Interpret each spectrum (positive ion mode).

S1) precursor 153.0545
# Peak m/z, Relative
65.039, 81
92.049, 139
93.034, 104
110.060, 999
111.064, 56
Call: Ion formula probably C8H9O3+. Some main peaks are unassigned, so the spectrum may be mixed. RT = 190 s

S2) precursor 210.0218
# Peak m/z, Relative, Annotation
65.039, 235, C5H5+
68.050, 999, 
70.065, 355, 
86.096, 975, 
91.053, 132, C7H7+
92.050, 337, C6H6N+
109.011, 873, C6H5S+
136.022, 669, C7H6NS+ loss of C2H2O3
146.060, 593, C9H8NO+ loss of O2S
148.039, 188, C8H6NO2+ loss of CH2OS
153.139, 323, 
164.017, 977, C8H6NOS+ loss of CH2O2
167.028, 127, 
174.055, 797, 
181.133, 196, 
192.012, 849, C9H6NO2S+ loss of H2O
192.065, 367, 
210.022, 695, precursor
Call: Ion formula probably C9H8NO3S+. RT = 270 s

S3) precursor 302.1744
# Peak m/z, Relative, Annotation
89.060, 103, 
130.066, 27, C9H8N+
133.086, 72, 
145.088, 24, C10H11N+•
146.097, 33, C10H12N+
158.097, 18, C11H12N+
162.092, 17, C10H12NO+
174.092, 64, C11H12NO+
175.099, 20, C11H13NO+•
190.122, 23, C12H16NO+
198.090, 18, C13H12NO+
200.107, 17, C13H14NO+
212.107, 37, C14H14NO+ loss of C4H10O2
223.085, 27, 
226.124, 26, 
240.138, 24, C16H18NO+ loss of C2H6O2
284.164, 24, C18H22NO2+ loss of H2O
302.175, 999, precursor
Call: Likely formula C18H23NO3 ([M+H]+, ion C18H24NO3+). RT = 240 s.
Ranked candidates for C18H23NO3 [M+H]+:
Dihydrocodeine, COc1ccc2c3c1OC1C(O)CCC4C(C2)N(C)CCC341 12%
not listed 88%

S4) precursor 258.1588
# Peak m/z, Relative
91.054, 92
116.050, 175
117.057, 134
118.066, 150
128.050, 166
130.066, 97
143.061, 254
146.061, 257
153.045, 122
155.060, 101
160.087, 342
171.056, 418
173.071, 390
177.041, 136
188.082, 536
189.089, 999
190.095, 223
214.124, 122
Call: Tentative formulas, best first: C15H20N3O+ (84% of fragment height). The first would be C15H19N3O as [M+H]+. Under C15H20N3O+: fragment formulas: 214.124 C14H16NO+, 188.082 C10H10N3O+, 173.071 C10H9N2O+, 171.056 C10H7N2O+, 160.087 C9H10N3+, 155.060 C10H7N2+, 146.061 C9H8NO+, 143.061 C9H7N2+, 130.066 C9H8N+, 128.050 C9H6N+, 118.066 C8H8N+, 116.050 C8H6N+, 91.054 C7H7+. RT = 275 s

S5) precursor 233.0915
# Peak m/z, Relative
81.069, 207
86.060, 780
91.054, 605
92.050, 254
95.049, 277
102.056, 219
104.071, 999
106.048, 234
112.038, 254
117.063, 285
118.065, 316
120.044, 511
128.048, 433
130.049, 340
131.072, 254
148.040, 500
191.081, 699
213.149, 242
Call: Likely formula C12H12N2O3 ([M+H]+, ion C12H13N2O3+). RT = 229 s

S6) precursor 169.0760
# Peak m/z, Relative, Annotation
65.041, 79, 
70.066, 68, 
78.046, 22, 
89.039, 175, C7H5+ loss of C4H4N2
93.034, 47, 
109.027, 24, 
109.067, 35, 
111.044, 27, 
115.055, 698, C9H7+ loss of C2H2N2
116.055, 109, 
140.050, 118, C10H6N+ loss of CH3N
141.057, 65, 
142.065, 84, C10H8N+ loss of HCN
151.039, 56, 
169.077, 999, precursor
Call: Tentatively Norharman, c1ccc2c(c1)[nH]c1cnccc12 (C11H8N2, [M+H]+). RT = 232 s.
Ranked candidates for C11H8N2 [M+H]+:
Norharman, c1ccc2c(c1)[nH]c1cnccc12 56%
5-Carboline, c1ccc2c(c1)[nH]c1ccncc12 5%
not listed 39%

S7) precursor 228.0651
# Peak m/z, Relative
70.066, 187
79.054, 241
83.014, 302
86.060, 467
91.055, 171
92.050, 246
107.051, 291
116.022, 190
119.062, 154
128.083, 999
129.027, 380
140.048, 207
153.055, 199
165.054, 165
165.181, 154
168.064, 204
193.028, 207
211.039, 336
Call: Losses from the precursor: NH3 to 211.039, H2O + NH3 to 193.028. Small ions: 92.050 C6H6N+, 91.055 C7H7+, 86.060 C4H8NO+, 83.014 C4H3O2+, 79.054 C6H7+, 70.066 C4H8N+. Possible markers: 91.055 (benzyl or tropylium), 70.066 (proline immonium). RT = 250 s

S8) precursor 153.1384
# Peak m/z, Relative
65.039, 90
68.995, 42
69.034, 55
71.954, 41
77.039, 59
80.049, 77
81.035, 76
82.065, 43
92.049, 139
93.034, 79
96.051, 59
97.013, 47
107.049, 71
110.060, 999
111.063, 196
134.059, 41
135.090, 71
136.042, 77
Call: Ion formula probably C9H17N2+. The call may need more than this one scan. Some main peaks are unassigned, so the spectrum may be mixed. RT = 267 s

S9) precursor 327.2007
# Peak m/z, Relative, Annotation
75.025, 45, 
81.070, 43, C6H9+
83.013, 155, C4H3O2+
87.043, 48, C4H7O2+
89.060, 999, C4H9O2+
98.985, 42, 
104.050, 42, 
133.086, 524, C6H13O3+
134.089, 56, 
141.054, 53, C7H9O3+
147.081, 64, C10H11O+
177.114, 101, 
179.034, 66, 
183.111, 43, 
248.055, 72, 
293.092, 42, 
295.107, 109, 
325.161, 42, 
Call: Tentatively heptaethylene glycol, OCCOCCOCCOCCOCCOCCOCCO (C14H30O8, [M+H]+). Likely class: Organooxygen compounds. RT = 270 s.
Ranked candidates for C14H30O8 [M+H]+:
heptaethylene glycol, OCCOCCOCCOCCOCCOCCOCCO 68%
not listed 32%

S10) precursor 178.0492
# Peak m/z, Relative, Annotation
75.024, 188, 
77.007, 129, 
77.039, 317, C6H5+
80.049, 689, C5H6N+ loss of C4H2O3
81.034, 247, C5H5O+ loss of C4H3NO2
83.012, 160, C4H3O2+ loss of C5H5NO
92.050, 216, C6H6N+ loss of C3H2O3
99.082, 164, 
104.050, 999, C7H6N+ loss of C2H2O3
108.046, 874, 
116.051, 181, 
132.045, 731, C8H6NO+ loss of CH2O2
133.053, 275, C8H7NO+•
136.039, 484, C7H6NO2+ loss of C2H2O
149.062, 191, 
159.066, 219, 
160.040, 571, C9H6NO2+ loss of H2O
178.050, 230, precursor
Call: Likely formula C9H7NO3 ([M+H]+, ion C9H8NO3+). RT = 178 s

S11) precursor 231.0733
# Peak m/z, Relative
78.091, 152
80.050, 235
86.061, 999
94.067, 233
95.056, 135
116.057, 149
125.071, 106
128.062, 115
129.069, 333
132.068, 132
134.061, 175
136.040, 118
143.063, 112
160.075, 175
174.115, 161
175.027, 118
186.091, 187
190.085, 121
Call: Small ions: 86.061 C4H8NO+, 80.050 C5H6N+. RT = 254 s

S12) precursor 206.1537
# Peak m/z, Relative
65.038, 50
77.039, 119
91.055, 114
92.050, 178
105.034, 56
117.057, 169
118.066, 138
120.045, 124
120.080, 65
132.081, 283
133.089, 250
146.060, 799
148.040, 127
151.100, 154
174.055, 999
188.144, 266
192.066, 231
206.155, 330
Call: Likely formula C13H19NO ([M+H]+, ion C13H20NO+). Some main peaks are unassigned, so the spectrum may be mixed. RT = 247 s

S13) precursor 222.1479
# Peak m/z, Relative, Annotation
78.046, 77, 
80.050, 94, C5H6N+
94.066, 260, C6H8N+
95.049, 122, C6H7O+
104.050, 75, C7H6N+
108.046, 66, 
122.060, 167, C7H8NO+
123.068, 853, C7H9NO+•
124.075, 303, C7H10NO+ loss of C6H10O
130.065, 313, 
148.076, 88, C9H10NO+ loss of C4H10O
149.025, 121, 
152.071, 157, C8H10NO2+ loss of C5H10
158.061, 107, 
176.071, 101, 
178.123, 128, C11H16NO+ loss of C2H4O
220.101, 92, 
222.149, 999, precursor
Call: Ion formula probably C13H20NO2+. RT = 267 s

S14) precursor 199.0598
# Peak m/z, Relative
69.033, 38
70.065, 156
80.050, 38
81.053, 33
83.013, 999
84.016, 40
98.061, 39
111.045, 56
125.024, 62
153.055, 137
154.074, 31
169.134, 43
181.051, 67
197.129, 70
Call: Losses from the precursor: CH2O2 to 153.055. Small ions: 153.055 C8H9O3+, 111.045 C6H7O2+, 83.013 C4H3O2+. RT = 189 s

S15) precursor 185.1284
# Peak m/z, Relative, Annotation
69.070, 175, C5H9+
72.939, 117, 
73.038, 57, 
83.014, 124, 
86.097, 999, C5H12N+ loss of C4H5NO2
89.038, 95, C7H5+ loss of C2H12N2O2
91.054, 61, C7H7+ loss of C2H10N2O2
107.072, 64, 
112.112, 250, C7H14N+ loss of C2H3NO2
114.091, 120, C6H12NO+ loss of C3H5NO
120.022, 68, 
123.084, 61, 
139.086, 102, C7H11N2O+ loss of C2H6O
141.957, 103, 
146.060, 103, 
151.074, 57, 
157.133, 78, C8H17N2O+ loss of CO
166.054, 67, 
Call: Ion formula probably C9H17N2O2+. Likely class: Carboxylic acids and derivatives. RT = 245 s.
Ranked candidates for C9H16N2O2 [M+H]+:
3-methyl-6-(2-methylpropyl)piperazine-2,5-dione, CC(C)CC1NC(=O)C(C)NC1=O 14%
3-[(2S)-Butan-2-yl]-6-methylpiperazine-2,5-dione, CCC(C)C1NC(=O)C(C)NC1=O 8%
not listed 78%

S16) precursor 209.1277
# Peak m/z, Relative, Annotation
68.049, 999, C4H6N+
70.065, 269, C4H8N+
77.039, 172, C6H5+
86.097, 805, C5H12N+
91.055, 196, C7H7+
92.050, 327, C6H6N+
109.011, 361, 
122.006, 154, 
136.022, 322, 
146.061, 756, C9H8NO+ loss of C2H9NO
148.040, 161, 
164.017, 413, 
167.028, 160, 
174.055, 693, 
181.133, 204, C10H17N2O+ loss of CO
189.067, 271, 
192.012, 435, 
192.066, 173, 
Call: Ion formula probably C11H17N2O2+. RT = 269 s

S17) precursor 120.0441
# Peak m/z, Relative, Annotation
65.039, 274, C5H5+ loss of C2HNO
66.040, 33, 
76.019, 34, 
90.034, 42, C6H4N+ loss of CH2O
91.054, 58, 
92.050, 999, C6H6N+ loss of CO
93.054, 110, 
120.044, 111, precursor
Call: [M+H-H2O]+ of C7H7NO2; probably 2-Aminobenzoic acid, Nc1ccccc1C(=O)O or a near isomer. RT = 236 s.
Ranked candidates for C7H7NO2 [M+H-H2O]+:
2-Aminobenzoic acid, Nc1ccccc1C(=O)O 46%
not listed 54%

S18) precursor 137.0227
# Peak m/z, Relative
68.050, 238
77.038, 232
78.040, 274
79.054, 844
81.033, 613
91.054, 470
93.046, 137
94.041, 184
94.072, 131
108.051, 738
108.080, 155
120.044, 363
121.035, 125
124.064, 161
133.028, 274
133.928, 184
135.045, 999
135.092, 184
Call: Ion formula C7H5O3+; adduct and structure open. Some main peaks are unassigned, so the spectrum may be mixed. RT = 276 s

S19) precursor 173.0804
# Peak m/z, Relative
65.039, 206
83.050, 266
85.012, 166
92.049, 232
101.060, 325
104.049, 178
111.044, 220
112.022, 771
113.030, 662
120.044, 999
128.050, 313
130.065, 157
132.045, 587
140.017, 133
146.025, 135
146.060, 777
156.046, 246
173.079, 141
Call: Ion formula probably C8H13O4+. Some main peaks are unassigned, so the spectrum may be mixed. RT = 256 s

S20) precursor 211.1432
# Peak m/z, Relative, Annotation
68.049, 145, C4H6N+
70.065, 999, C4H8N+
72.045, 174, C3H6NO+
80.051, 149, 
81.070, 203, C6H9+
86.096, 315, C5H12N+
91.053, 182, C7H7+
95.065, 197, 
98.061, 300, C5H8NO+
108.080, 155, C7H10N+
115.054, 166, C9H7+ loss of C2H12N2O2
122.061, 398, C7H8NO+ loss of C4H11NO
147.093, 209, 
151.077, 172, 
168.068, 412, 
183.150, 286, C10H19N2O+ loss of CO
184.154, 211, 
211.144, 528, precursor
Call: Tentatively Cyclo(proline-leucine), CC(C)CC1NC(=O)C2CCCN2C1=O or a related isomer (C11H18N2O2, [M+H]+). Likely class: Carboxylic acids and derivatives. RT = 226 s.
Ranked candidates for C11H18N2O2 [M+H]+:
Cyclo(proline-leucine), CC(C)CC1NC(=O)C2CCCN2C1=O 57%
not listed 43%

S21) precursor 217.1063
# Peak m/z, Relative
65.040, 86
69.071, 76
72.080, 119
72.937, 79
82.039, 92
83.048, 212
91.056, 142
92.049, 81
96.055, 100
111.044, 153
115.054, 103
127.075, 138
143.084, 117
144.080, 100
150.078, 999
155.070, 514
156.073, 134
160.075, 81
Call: Ion formula probably C10H17O5+. The call may need more than this one scan. Some main peaks are unassigned, so the spectrum may be mixed. RT = 246 s

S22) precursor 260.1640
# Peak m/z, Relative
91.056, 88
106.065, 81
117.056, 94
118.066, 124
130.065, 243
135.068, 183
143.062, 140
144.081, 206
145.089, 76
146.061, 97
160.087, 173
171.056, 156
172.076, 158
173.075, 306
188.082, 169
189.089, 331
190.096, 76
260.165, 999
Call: Likely formula C16H21NO2 ([M+H]+, ion C16H22NO2+). RT = 270 s

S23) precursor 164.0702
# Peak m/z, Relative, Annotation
67.042, 69, 
89.039, 70, C7H5+ loss of C2H5NO2
91.055, 85, C7H7+ loss of C2H3NO2
93.058, 38, C6H7N+•
95.036, 128, C5H5NO+•
96.044, 54, C5H6NO+ loss of C4H4O
108.049, 78, 
118.066, 41, C8H8N+ loss of CH2O2
120.045, 253, C7H6NO+ loss of C2H4O
120.082, 49, C8H10N+ loss of CO2
121.052, 73, C7H7NO+•
127.027, 353, 
136.038, 41, 
136.077, 143, C8H10NO+ loss of CO
146.060, 97, C9H8NO+ loss of H2O
149.047, 64, C8H7NO2+•
162.055, 218, 
164.071, 999, precursor
Call: Ion formula C9H10NO2+; adduct and structure open. RT = 265 s

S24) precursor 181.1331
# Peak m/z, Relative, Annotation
68.050, 417, C4H6N+
70.065, 56, C4H8N+
80.049, 228, C5H6N+
86.097, 180, C5H12N+ loss of C5H5NO
91.054, 63, C7H7+ loss of C3H10N2O
94.066, 155, C6H8N+ loss of C4H9NO
95.061, 71, C5H7N2+ loss of C5H10O
107.060, 192, C6H7N2+ loss of C4H10O
115.055, 197, 
119.062, 45, 
121.075, 231, C7H9N2+ loss of C3H8O
122.084, 273, C7H10N2+•
135.092, 999, C8H11N2+ loss of C2H6O
136.080, 56, 
136.099, 428, C8H12N2+•
137.105, 67, 
163.088, 256, 
164.089, 57, 
Call: Likely formula C10H16N2O ([M+H]+, ion C10H17N2O+). RT = 268 s

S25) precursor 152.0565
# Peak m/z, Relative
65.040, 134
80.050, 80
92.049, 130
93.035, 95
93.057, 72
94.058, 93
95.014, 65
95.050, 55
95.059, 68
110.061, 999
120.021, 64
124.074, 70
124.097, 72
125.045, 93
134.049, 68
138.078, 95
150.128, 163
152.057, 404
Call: Small ions: 95.050 C6H7O+, 92.049 C6H6N+, 80.050 C5H6N+. RT = 245 s

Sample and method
Sample origin: Penicillium chrysogenum
Mass spectrometer: impact II
Preparation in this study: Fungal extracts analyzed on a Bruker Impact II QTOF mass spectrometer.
Sample metadata: material: fungal extract
Data set: Set of Amazonian fungal strains part 3
